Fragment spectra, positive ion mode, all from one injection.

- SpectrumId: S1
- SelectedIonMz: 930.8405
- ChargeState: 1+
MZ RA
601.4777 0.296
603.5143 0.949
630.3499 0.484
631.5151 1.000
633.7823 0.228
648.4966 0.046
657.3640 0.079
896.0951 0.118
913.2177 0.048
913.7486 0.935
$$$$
Best ion formula, uncertain: C59H110NO6+. What was isolated is the M+2 isotope of that ion. RT = 29.2 min

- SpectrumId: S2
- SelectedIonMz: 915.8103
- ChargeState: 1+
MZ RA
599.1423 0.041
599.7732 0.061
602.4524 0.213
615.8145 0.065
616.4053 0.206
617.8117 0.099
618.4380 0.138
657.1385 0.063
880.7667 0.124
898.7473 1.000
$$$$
Best ion formula, uncertain: C57H107N2O6+. Another ion of the same compound would help confirm this. Some main peaks are unassigned, so the spectrum may be mixed. RT = 29.3 min

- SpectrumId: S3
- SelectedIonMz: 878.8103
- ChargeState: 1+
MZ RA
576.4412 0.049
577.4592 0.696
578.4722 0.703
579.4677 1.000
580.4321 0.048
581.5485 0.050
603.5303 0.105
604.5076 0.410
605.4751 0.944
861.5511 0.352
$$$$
Best ion formula, uncertain: C55H106NO6+. What was isolated is the M+2 isotope of that ion. (p = 0.54). RT = 30.7 min

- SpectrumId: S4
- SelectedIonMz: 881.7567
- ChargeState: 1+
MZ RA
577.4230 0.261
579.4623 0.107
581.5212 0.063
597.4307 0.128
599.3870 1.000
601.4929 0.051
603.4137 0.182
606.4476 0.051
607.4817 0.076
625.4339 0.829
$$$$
Best ion formula, uncertain: C55H102NaO6+. Another ion of the same compound would help confirm this. Some main peaks are unassigned, so the spectrum may be mixed. RT = 30.9 min

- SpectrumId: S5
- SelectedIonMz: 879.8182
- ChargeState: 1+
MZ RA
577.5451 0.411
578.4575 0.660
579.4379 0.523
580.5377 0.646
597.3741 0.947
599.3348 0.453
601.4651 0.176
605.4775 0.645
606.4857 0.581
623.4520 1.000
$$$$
Best ion formula, uncertain: C55H108NO6+. What was isolated is the M+1 isotope of that ion. RT = 31.0 min

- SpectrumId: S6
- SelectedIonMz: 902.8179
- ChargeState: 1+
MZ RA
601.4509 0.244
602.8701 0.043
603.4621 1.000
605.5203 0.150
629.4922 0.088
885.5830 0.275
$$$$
Best ion formula, uncertain: C57H108NO6+. Some main peaks are unassigned, so the spectrum may be mixed. RT = 31.1 min

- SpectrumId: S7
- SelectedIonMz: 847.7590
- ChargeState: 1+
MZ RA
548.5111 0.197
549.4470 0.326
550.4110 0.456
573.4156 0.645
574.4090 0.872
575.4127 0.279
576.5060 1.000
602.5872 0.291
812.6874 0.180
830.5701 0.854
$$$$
Best ion formula, uncertain: C53H100NO6+. What was isolated is the M+1 isotope of that ion. RT = 31.6 min

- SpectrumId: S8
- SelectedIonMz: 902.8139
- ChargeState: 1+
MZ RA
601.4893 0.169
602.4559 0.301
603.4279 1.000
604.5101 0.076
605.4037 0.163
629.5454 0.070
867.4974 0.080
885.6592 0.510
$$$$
Best ion formula, uncertain: C57H108NO6+. This scan alone may not settle the call. Some main peaks are unassigned, so the spectrum may be mixed. RT = 31.8 min

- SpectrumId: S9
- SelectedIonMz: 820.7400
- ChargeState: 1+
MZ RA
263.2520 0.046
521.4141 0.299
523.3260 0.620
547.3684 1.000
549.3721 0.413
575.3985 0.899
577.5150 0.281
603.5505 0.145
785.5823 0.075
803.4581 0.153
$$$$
Best ion formula, uncertain: C51H98NO6+. Some main peaks are unassigned, so the spectrum may be mixed. RT = 32.1 min

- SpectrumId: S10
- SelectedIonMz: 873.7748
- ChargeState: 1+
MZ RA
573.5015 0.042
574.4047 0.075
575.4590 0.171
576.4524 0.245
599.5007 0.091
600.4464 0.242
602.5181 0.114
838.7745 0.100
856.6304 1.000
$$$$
Best ion formula, uncertain: C55H102NO6+. What was isolated is the M+1 isotope of that ion. RT = 32.4 min

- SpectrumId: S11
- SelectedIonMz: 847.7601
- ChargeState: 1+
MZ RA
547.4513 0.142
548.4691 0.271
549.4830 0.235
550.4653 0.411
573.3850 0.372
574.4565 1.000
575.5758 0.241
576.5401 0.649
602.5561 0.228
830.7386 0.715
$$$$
Best ion formula, uncertain: C53H100NO6+. What was isolated is the M+1 isotope of that ion. (p = 0.60). RT = 33.8 min

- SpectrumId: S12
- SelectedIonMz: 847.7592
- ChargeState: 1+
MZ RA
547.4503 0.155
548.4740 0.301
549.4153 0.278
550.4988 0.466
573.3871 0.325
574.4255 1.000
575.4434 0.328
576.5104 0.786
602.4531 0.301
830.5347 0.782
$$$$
Best ion formula, uncertain: C53H100NO6+. What was isolated is the M+1 isotope of that ion. RT = 34.9 min

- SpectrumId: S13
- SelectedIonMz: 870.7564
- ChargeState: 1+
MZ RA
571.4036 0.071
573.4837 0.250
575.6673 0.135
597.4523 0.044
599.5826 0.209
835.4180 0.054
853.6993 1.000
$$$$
Best ion formula, uncertain: C55H100NO6+. Some main peaks are unassigned, so the spectrum may be mixed. RT = 35.0 min

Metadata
Source: Mus musculus
Acquired on: LTQ-FT Thermo Scientific
Treatment: fasted, normal chow diet
Genotype: wild type
Material: hepatocyte lipid droplets
Method: phospholipid positive mode LC-MS, FT-ICR
Title: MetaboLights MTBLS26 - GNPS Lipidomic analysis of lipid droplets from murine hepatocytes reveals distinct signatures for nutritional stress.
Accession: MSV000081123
